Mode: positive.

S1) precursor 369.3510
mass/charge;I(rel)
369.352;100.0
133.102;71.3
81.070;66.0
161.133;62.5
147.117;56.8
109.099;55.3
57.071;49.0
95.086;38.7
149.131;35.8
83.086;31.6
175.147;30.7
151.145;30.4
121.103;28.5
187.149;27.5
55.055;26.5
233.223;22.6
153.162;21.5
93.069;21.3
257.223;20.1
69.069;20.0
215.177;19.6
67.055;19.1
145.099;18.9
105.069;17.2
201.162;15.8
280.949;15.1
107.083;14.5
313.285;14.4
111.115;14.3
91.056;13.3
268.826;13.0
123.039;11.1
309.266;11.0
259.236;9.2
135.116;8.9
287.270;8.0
Peaks explained: 161.133 C12H17+, 147.117 C11H15+, 81.070 C6H9+, 57.071 C4H9+. Ion formula C27H45+; adduct and structure open. (p = 0.98).

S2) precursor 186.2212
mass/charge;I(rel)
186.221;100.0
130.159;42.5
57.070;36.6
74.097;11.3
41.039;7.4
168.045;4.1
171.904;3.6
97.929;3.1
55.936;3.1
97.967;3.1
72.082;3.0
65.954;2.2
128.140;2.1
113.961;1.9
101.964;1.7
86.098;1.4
Ion formula probably C12H28N+. The call may need more than this one scan. (p = 0.84).

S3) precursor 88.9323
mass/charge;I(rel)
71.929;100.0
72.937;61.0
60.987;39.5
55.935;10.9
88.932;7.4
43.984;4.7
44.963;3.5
Likely inorganic or metal-containing ion. (p = 0.80).

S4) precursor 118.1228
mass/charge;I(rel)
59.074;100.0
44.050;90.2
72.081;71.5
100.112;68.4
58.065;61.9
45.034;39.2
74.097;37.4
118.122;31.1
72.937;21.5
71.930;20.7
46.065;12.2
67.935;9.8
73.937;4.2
Fragments: 100.112 C6H14N+, 72.081 C4H10N+, 58.065 C3H8N+, 44.050 C2H6N+. [M+H]+ of C6H15NO, probably N,N-Diethylethanolamine, CCN(CC)CCO. Class: Organonitrogen compounds. (p = 0.79).
Possible structures for C6H15NO [M+H]+ (probability): N,N-Diethylethanolamine, CCN(CC)CCO (0.79); something else (0.21)

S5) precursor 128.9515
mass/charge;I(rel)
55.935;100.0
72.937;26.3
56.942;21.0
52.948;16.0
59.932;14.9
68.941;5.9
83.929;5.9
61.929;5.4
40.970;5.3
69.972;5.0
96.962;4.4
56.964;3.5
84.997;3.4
Likely inorganic or metal-containing ion. (p = 0.80).

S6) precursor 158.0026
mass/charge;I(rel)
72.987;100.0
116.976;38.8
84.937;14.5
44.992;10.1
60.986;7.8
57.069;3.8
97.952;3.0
Likely inorganic or metal-containing ion. (p = 0.80).

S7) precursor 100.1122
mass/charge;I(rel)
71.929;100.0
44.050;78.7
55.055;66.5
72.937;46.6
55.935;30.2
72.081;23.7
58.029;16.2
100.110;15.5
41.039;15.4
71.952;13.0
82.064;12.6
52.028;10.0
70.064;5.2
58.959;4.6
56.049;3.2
Fragment formulas: 72.081 C4H10N+, 70.064 C4H8N+, 55.055 C4H7+, 44.050 C2H6N+, 41.039 C3H5+. Likely formula C6H13N ([M+H]+, ion C6H14N+).

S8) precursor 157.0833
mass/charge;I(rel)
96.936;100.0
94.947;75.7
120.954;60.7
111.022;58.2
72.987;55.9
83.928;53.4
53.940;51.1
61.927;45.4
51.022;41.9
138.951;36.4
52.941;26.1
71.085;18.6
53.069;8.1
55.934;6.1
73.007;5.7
Low-mass fragments fit 71.085 C5H11+.

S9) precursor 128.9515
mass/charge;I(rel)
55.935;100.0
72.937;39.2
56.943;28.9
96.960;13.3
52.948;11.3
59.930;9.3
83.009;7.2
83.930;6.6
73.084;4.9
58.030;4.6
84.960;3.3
Likely inorganic or metal-containing ion. (p = 0.80).

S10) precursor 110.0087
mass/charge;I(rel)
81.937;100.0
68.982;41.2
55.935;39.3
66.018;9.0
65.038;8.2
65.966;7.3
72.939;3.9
Likely inorganic or metal-containing ion. (p = 0.80).

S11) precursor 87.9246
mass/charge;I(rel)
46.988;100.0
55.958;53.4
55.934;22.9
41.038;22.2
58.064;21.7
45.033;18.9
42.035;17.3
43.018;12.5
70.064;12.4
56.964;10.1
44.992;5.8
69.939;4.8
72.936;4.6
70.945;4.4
Likely inorganic or metal-containing ion. (p = 0.80).

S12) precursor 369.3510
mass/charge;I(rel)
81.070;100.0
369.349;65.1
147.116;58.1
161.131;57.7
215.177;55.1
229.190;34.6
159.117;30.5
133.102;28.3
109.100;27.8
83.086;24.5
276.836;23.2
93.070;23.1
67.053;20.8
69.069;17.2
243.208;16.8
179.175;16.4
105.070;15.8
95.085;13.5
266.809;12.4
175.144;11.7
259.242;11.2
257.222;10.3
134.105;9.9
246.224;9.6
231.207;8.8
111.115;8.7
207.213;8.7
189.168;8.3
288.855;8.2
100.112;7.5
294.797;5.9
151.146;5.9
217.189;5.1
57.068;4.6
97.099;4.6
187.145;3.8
Assigned ions: 159.117 C12H15+, 147.116 C11H15+, 81.070 C6H9+. Ion formula probably C27H45+. (p = 0.89).

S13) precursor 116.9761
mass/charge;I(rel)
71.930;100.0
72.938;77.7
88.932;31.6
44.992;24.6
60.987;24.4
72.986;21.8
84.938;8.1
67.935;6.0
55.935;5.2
Likely inorganic or metal-containing ion. (p = 0.80).

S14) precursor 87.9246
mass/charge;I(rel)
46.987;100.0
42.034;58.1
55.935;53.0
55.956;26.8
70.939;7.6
Likely inorganic or metal-containing ion. (p = 0.80).

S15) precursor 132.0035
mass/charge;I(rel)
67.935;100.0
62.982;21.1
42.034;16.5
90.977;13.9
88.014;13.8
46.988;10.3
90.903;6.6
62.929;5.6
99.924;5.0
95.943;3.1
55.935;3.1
Likely inorganic or metal-containing ion. (p = 0.80).

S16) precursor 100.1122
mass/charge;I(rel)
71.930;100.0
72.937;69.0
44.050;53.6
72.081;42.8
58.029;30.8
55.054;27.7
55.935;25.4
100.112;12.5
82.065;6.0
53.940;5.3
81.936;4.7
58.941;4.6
Peaks explained: 72.081 C4H10N+, 55.054 C4H7+, 44.050 C2H6N+. Likely formula C6H13N ([M+H]+, ion C6H14N+). Much of the strong signal is not assigned to this ion.

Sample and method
Source: Homo sapiens
Acquired on: 6545 Q-TOF LC/MS
Title: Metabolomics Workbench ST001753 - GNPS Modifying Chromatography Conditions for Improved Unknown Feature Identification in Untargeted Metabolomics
